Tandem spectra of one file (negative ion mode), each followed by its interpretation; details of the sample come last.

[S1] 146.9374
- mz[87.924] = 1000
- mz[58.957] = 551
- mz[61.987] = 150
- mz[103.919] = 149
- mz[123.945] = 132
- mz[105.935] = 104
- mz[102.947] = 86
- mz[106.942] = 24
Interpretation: Likely inorganic or metal-containing ion. The spectrum may be mixed. RT = 0.4 min Energy setting: 60.

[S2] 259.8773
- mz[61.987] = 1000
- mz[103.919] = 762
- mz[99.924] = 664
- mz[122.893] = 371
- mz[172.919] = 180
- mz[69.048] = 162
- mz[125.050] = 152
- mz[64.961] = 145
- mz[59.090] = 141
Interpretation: Likely inorganic or metal-containing ion. RT = 0.5 min Energy setting: 60.

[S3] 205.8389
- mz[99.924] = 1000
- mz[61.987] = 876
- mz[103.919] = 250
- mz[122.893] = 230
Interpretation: Likely inorganic or metal-containing ion. RT = 0.5 min Energy setting: 60.

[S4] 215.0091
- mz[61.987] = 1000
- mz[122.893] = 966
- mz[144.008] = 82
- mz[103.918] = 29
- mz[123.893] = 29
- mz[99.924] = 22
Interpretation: Likely inorganic or metal-containing ion. RT = 0.5 min Energy setting: 60.

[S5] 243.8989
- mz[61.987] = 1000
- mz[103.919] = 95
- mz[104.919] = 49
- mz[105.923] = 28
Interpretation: Likely inorganic or metal-containing ion. A better scan would help confirm this. RT = 0.5 min Energy setting: 60.

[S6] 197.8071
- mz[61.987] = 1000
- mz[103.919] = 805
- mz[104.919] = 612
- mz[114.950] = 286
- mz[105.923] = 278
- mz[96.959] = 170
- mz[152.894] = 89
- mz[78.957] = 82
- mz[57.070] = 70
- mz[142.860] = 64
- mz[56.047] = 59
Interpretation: Likely inorganic or metal-containing ion. RT = 0.5 min Energy setting: 60.

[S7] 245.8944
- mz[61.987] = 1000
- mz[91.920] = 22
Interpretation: Likely inorganic or metal-containing ion. A better scan would help confirm this. RT = 0.6 min Energy setting: 60.

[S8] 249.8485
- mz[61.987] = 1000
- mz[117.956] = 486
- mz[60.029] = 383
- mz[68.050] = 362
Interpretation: Likely inorganic or metal-containing ion. A better scan would help confirm this. RT = 0.6 min Energy setting: 60.

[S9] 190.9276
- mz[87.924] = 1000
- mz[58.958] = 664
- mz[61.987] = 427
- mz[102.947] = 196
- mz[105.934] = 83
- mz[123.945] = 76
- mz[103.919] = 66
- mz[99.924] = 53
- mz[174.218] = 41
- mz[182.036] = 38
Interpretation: Likely inorganic or metal-containing ion. RT = 0.6 min Energy setting: 60.

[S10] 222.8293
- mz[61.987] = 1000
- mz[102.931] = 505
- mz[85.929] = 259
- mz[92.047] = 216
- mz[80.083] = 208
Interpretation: Likely inorganic or metal-containing ion. RT = 0.6 min Energy setting: 60.

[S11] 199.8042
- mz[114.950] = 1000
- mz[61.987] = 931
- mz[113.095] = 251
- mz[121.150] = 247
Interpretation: Likely inorganic or metal-containing ion. RT = 0.6 min Energy setting: 60.

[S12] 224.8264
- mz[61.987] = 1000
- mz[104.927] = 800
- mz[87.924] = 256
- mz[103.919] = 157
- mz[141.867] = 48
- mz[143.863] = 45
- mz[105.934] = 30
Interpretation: Likely inorganic or metal-containing ion. RT = 0.6 min Energy setting: 60.

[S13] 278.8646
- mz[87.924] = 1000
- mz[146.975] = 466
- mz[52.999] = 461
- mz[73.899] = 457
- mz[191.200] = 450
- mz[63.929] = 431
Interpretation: Likely inorganic or metal-containing ion. RT = 0.6 min Energy setting: 60.

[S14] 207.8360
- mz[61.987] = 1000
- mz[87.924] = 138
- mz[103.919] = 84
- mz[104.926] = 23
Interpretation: Likely inorganic or metal-containing ion. The spectrum may be mixed. RT = 0.6 min Energy setting: 60.

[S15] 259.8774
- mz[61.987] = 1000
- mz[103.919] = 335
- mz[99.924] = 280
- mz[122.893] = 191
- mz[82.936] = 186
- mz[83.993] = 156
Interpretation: Likely inorganic or metal-containing ion. RT = 0.7 min Energy setting: 60.

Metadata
Species: Rattus norvegicus
Mass spectrometer: Thermo Q Exactive Orbitrap
Time: 2 weeks
Material: feces
Health: CCl4-induced liver fibrosis
Dose: 100 mg/kg body weight
Sample metadata: sample source: Sily; concentration: 100 mg/kg (body weight)
Project: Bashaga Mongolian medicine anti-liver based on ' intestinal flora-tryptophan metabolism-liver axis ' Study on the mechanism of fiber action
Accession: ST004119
